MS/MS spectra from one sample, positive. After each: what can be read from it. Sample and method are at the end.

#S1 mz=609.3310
VERY STRONG [>60%] at m/z 180.102 [C10H14NO2+].
STRONG [25-60%] at m/z 303.171.
MEDIUM [5-25%] at m/z 124.076 [C7H10NO+] 181.105 304.174 359.198 484.281 485.285.
WEAK [<5%] at m/z 182.082 319.165.
C33H45N4O7+; most likely C33H44N4O7 as [M+H]+. No structure assigned. Class: Tetrapyrroles and derivatives. Eluted at 5.0 min.
Structure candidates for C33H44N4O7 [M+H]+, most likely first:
- CCC1=C(C)C(Cc2[nH]c(Cc3[nH]c(CC4NC(=O)C(C)=C4CCO)c(C)c3CCC(=O)O)c(CCC(=O)O)c2C)NC1=O (30%)
- CC=C1C(=O)NC(Cc2[nH]c(Cc3[nH]c(=CC4NC(=O)C(C)C4CC)c(=CO)c3CCC(=O)O)c(CCC(=O)O)c2C)C1C (4%)
- CCC1C(=O)NC(Cc2[nH]c(Cc3[nH]c(C=C4NC(=O)C(C)C4CC)c(C)c3CCC(=O)O)c(CCC(=O)O)c2C)C1=CO (4%)
- something else (62%)

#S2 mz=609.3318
VERY STRONG [>60%] at m/z 180.102 [C10H14NO2+].
STRONG [25-60%] at m/z 303.170.
MEDIUM [5-25%] at m/z 181.105 304.174 317.149 359.198 484.280 [C27H38N3O5+] 485.285 607.311 609.328 [precursor].
C33H45N4O7+; most likely C33H44N4O7 as [M+H]+. No structure assigned. Class: Tetrapyrroles and derivatives. Eluted at 5.0 min.
Structure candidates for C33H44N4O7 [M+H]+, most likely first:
- CCC1=C(C)C(Cc2[nH]c(Cc3[nH]c(CC4NC(=O)C(C)=C4CCO)c(C)c3CCC(=O)O)c(CCC(=O)O)c2C)NC1=O (30%)
- CC=C1C(=O)NC(Cc2[nH]c(Cc3[nH]c(=CC4NC(=O)C(C)C4CC)c(=CO)c3CCC(=O)O)c(CCC(=O)O)c2C)C1C (4%)
- CCC1C(=O)NC(Cc2[nH]c(Cc3[nH]c(C=C4NC(=O)C(C)C4CC)c(C)c3CCC(=O)O)c(CCC(=O)O)c2C)C1=CO (4%)
- something else (62%)

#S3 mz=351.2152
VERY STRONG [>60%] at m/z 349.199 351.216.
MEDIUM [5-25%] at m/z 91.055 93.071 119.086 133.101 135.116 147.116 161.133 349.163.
Formula candidates: C20H31O5+, score 0.13; C15H31N2O7+, score 0.08. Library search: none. Eluted at 5.0 min.

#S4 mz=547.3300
VERY STRONG [>60%] at m/z 299.176 [C18H23N2O2+].
STRONG [25-60%] at m/z 300.182.
MEDIUM [5-25%] at m/z 301.186 422.245 423.252 [C27H35O4+] 547.329 [precursor].
WEAK [<5%] at m/z 424.258.
C32H43N4O4+; most likely C32H42N4O4 as [M+H]+. No structure assigned. A better scan would help confirm this. Eluted at 5.1 min.

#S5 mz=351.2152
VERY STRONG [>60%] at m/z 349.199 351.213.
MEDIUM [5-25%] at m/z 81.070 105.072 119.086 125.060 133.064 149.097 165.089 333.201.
Formula candidates: C18H32NaO5+, score 0.36. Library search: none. Eluted at 5.1 min.

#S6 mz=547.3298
VERY STRONG [>60%] at m/z 299.176 [C18H23N2O2+].
STRONG [25-60%] at m/z 300.181 301.191 424.260 426.277.
MEDIUM [5-25%] at m/z 422.246 423.253 [C27H35O4+] 425.265 427.280 547.331 [precursor].
C32H43N4O4+; most likely C32H42N4O4 as [M+H]+. No structure assigned. Class: Tetrapyrroles and derivatives. Eluted at 5.1 min.

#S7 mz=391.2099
VERY STRONG [>60%] at m/z 391.210 [precursor].
MEDIUM [5-25%] at m/z 389.194.
WEAK [<5%] at m/z 93.073 95.086 [C7H11+] 133.102 [C10H13+] 135.082 [C9H11O+] 165.092 [C10H13O2+] 335.182 [C17H28NaO5+ (C3H4O lost)] 353.191 [C17H30NaO6+ (C3H2 lost)] 373.197 [C20H30NaO5+ (H2O lost)].
Best ion formula, uncertain: C20H32NaO6+. Eluted at 5.1 min.

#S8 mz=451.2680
VERY STRONG [>60%] at m/z 451.268 [precursor].
STRONG [25-60%] at m/z 335.184 [C17H28NaO5+] 449.253.
MEDIUM [5-25%] at m/z 209.078 [C9H14NaO4+] 251.127 336.187 377.194 [C19H30NaO6+ (C4H10O lost)] 393.227 404.292 433.258 [C23H38NaO6+ (H2O lost)].
Best ion formula, uncertain: C23H40NaO7+. Eluted at 5.1 min.

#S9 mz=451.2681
VERY STRONG [>60%] at m/z 451.268 [precursor].
STRONG [25-60%] at m/z 209.079 [C9H14NaO4+] 335.185 [C17H28NaO5+] 449.252.
MEDIUM [5-25%] at m/z 110.072 251.126 265.106 [C12H18NaO5+] 309.167 [C15H26NaO5+] 377.194 [C19H30NaO6+ (C4H10O lost)] 433.258 [C23H38NaO6+ (H2O lost)].
Best ion formula, uncertain: C23H40NaO7+. Eluted at 5.2 min.

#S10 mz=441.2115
VERY STRONG [>60%] at m/z 441.211 [precursor].
MEDIUM [5-25%] at m/z 197.079 [C8H14NaO4+] 211.096 253.106 267.119 [C12H20NaO5+] 301.156 438.224 438.255 439.232 439.269.
Best ion formula, uncertain: C20H34NaO9+. Eluted at 5.2 min.

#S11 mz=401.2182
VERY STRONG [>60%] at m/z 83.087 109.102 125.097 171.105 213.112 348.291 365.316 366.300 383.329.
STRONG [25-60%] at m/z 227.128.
Small ions: 83.087 C6H11+. Formula: undetermined. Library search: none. Eluted at 5.2 min.

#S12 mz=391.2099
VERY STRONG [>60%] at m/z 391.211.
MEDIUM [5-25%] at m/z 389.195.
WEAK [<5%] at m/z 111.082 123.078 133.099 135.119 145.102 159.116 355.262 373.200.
Neutral losses: H2O to 373.200. Small ions: 135.119 C10H15+. Formula: undetermined. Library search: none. Eluted at 5.2 min.

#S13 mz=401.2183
VERY STRONG [>60%] at m/z 125.096 [C8H13O+].
STRONG [25-60%] at m/z 83.086 [C6H11+] 97.102 [C7H13+] 111.081 [C7H11O+] 157.087 [C8H13O3+] 171.102 [C9H15O3+] 189.113 [C9H17O4+] 217.145 [C11H21O4+] 227.129 [C12H19O4+] 245.138 [C12H21O5+].
Best ion formula, uncertain: C20H33O8+. Eluted at 5.2 min.

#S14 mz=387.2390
VERY STRONG [>60%] at m/z 97.101 [C7H13+] 107.086 [C8H11+] 125.097 [C8H13O+] 355.266.
STRONG [25-60%] at m/z 135.080 [C9H11O+] 135.116 [C10H15+] 147.116 [C11H15+] 171.102 [C9H15O3+] 245.072 385.219.
Best ion formula, uncertain: C20H35O7+. Eluted at 5.2 min.

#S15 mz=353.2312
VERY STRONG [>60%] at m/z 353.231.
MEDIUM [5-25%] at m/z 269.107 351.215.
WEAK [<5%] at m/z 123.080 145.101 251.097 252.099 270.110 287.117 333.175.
Composition C18H34NaO5+; not identified further. Eluted at 5.2 min.

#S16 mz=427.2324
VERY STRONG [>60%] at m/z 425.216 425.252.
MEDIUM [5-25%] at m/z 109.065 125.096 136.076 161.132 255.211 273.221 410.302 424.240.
Composition C20H36NaO8+; not identified further. A better scan would help confirm this. Eluted at 5.3 min.

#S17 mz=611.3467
VERY STRONG [>60%] at m/z 168.102 [C9H14NO2+] 293.187 [C16H25N2O3+].
STRONG [25-60%] at m/z 150.092 [C9H12NO+] 275.176 [C16H23N2O2+].
MEDIUM [5-25%] at m/z 108.082 [C7H10N+] 166.087 [C9H12NO2+] 169.106 233.166 [C14H21N2O+] 276.179 294.190.
C33H47N4O7+; most likely C33H46N4O7 as [M+H]+. No structure assigned. Class: Tetrapyrroles and derivatives. Eluted at 5.3 min.

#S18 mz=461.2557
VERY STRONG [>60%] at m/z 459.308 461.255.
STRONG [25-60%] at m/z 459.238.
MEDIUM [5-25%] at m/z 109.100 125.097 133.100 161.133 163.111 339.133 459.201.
Composition C26H37O7+; not identified further. A better scan would help confirm this. Eluted at 5.3 min.

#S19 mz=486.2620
VERY STRONG [>60%] at m/z 227.128 [C12H19O4+] 361.177 486.263 [precursor].
STRONG [25-60%] at m/z 125.095 [C8H13O+] 163.112 [C11H15O+] 346.151 483.260 484.266.
MEDIUM [5-25%] at m/z 265.144 [C15H21O4+] 335.184 [C19H27O5+].
C26H36N3O6+; most likely C26H35N3O6 as [M+H]+. No structure assigned. A better scan would help confirm this. Eluted at 5.3 min.

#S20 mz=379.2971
VERY STRONG [>60%] at m/z 344.260 [C22H34NO2+ (H2O + NH3 lost)] 361.286 [C22H37N2O2+ (H2O lost)].
STRONG [25-60%] at m/z 147.081 [C10H11O+] 163.076 [C10H11O2+] 175.076 [C11H11O2+] 245.191 [C17H25O+] 273.186.
MEDIUM [5-25%] at m/z 151.076 [C9H11O2+] 175.112 [C12H15O+] 345.263.
C22H39N2O3+; most likely C22H38N2O3 as [M+H]+. No structure assigned. Eluted at 5.4 min.

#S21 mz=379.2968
VERY STRONG [>60%] at m/z 344.259 [C22H34NO2+ (H2O + NH3 lost)] 361.286 [C22H37N2O2+ (H2O lost)].
STRONG [25-60%] at m/z 147.081 [C10H11O+] 151.076 [C9H11O2+] 163.076 [C10H11O2+] 175.076 [C11H11O2+] 245.191 [C17H25O+] 273.185.
MEDIUM [5-25%] at m/z 175.112 [C12H15O+] 255.175.
Best ion formula, uncertain: C22H39N2O3+. Eluted at 5.4 min.

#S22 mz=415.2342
VERY STRONG [>60%] at m/z 125.097 [C8H13O+] 171.102 [C9H15O3+].
STRONG [25-60%] at m/z 97.102 [C7H13+] 107.087 [C8H11+] 189.112 [C9H17O4+] 227.128 [C12H19O4+] 415.233 [precursor].
MEDIUM [5-25%] at m/z 83.086 [C6H11+] 126.099 135.081 [C9H11O+].
Best ion formula, uncertain: C21H35O8+. Eluted at 5.4 min.

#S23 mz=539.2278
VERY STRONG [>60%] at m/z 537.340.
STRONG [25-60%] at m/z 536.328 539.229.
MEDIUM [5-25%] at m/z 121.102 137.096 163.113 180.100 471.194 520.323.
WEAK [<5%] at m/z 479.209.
Composition C28H36NaO9+; not identified further. A better scan would help confirm this. Much of the strong signal is not assigned to this ion. Eluted at 5.5 min.

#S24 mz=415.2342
VERY STRONG [>60%] at m/z 125.096 [C8H13O+].
STRONG [25-60%] at m/z 97.102 [C7H13+] 107.087 [C8H11+] 171.102 [C9H15O3+] 189.113 [C9H17O4+] 227.127 [C12H19O4+] 415.229.
MEDIUM [5-25%] at m/z 83.086 [C6H11+] 135.081 [C9H11O+] 216.105.
Best ion formula, uncertain: C21H35O8+. Eluted at 5.5 min.

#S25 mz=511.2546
VERY STRONG [>60%] at m/z 511.254 [precursor].
STRONG [25-60%] at m/z 509.277 509.304.
MEDIUM [5-25%] at m/z 125.097 [C8H13O+] 267.121 323.148 508.263 508.303.
WEAK [<5%] at m/z 107.085 149.097 [C10H13O+].
Best ion formula, uncertain: C24H40NaO10+. Eluted at 5.5 min.

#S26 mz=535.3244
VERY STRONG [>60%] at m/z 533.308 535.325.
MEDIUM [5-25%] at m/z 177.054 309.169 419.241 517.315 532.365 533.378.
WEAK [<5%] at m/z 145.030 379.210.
Formula candidates: C30H47O8+, score 0.42; C25H47N2O10+, score 0.10. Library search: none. Eluted at 5.5 min.

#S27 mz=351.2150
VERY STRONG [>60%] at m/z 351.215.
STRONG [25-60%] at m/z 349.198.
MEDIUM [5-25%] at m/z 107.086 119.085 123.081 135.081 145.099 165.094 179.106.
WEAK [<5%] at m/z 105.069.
Best ion formula, uncertain: C20H31O5+. A better scan would help confirm this. Eluted at 5.6 min.

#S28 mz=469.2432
VERY STRONG [>60%] at m/z 469.242 [precursor].
STRONG [25-60%] at m/z 467.230 467.260.
MEDIUM [5-25%] at m/z 211.095 225.110 [C10H18NaO4+] 267.122 281.137 466.252 466.286 467.296.
Composition C22H38NaO9+; not identified further. Eluted at 5.6 min.

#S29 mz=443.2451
VERY STRONG [>60%] at m/z 95.050 [C6H7O+] 241.144 [C13H21O4+] 443.247 [precursor].
STRONG [25-60%] at m/z 107.087 [C8H11+] 121.101 [C9H13+] 125.097 [C8H13O+] 133.101 [C10H13+] 227.130 [C12H19O4+] 389.212 [C26H29O3+ (3 H2O lost)] 407.222 [C26H31O4+ (2 H2O lost)].
Best ion formula, uncertain: C26H35O6+. Eluted at 5.7 min.

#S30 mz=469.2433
VERY STRONG [>60%] at m/z 469.243 [precursor].
MEDIUM [5-25%] at m/z 466.251 467.262 467.294.
WEAK [<5%] at m/z 107.086 [C8H11+] 121.101 135.116 147.116 163.112 [C11H15O+] 431.275.
Composition C22H38NaO9+; not identified further. A better scan would help confirm this. Eluted at 5.7 min.

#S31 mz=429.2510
VERY STRONG [>60%] at m/z 97.103 [C7H13+] 121.101 [C9H13+] 125.097 [C8H13O+] 133.102 [C10H13+] 149.095 [C10H13O+] 426.256 427.237 427.259.
STRONG [25-60%] at m/z 135.080 [C9H11O+] 161.098 [C11H13O+].
C22H37O8+; most likely C22H36O8 as [M+H]+. No structure assigned. A better scan would help confirm this. Eluted at 5.7 min.

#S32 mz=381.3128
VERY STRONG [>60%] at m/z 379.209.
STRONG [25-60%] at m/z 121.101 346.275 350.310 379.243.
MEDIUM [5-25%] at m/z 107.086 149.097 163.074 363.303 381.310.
Neutral losses: H2O to 363.303, H2O + NH3 to 346.275. Small ions: 107.086 C8H11+. Formula: undetermined. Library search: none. Eluted at 5.7 min.

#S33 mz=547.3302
VERY STRONG [>60%] at m/z 422.246.
STRONG [25-60%] at m/z 255.151 [C16H19N2O+] 545.340.
MEDIUM [5-25%] at m/z 171.102 [C9H15O3+] 227.128 335.184 405.145 423.249 424.252 433.221 [C25H29N4O3+].
C32H43N4O4+; most likely C32H42N4O4 as [M+H]+. No structure assigned. A better scan would help confirm this. Eluted at 5.7 min.

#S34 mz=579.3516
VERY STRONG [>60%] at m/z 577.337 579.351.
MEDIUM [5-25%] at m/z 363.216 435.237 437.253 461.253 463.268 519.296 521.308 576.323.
Formula candidates: C27H51N2O11+, score 0.18. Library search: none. Eluted at 5.8 min.

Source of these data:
Sample origin: Homo sapiens
Instrument: maXis
Preparation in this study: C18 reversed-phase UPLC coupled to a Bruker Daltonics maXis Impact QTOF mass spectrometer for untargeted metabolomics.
Method: C18 RP-UPLC, Bruker maXis Impact
Study: ONR Fecal match - ONR Plasma match
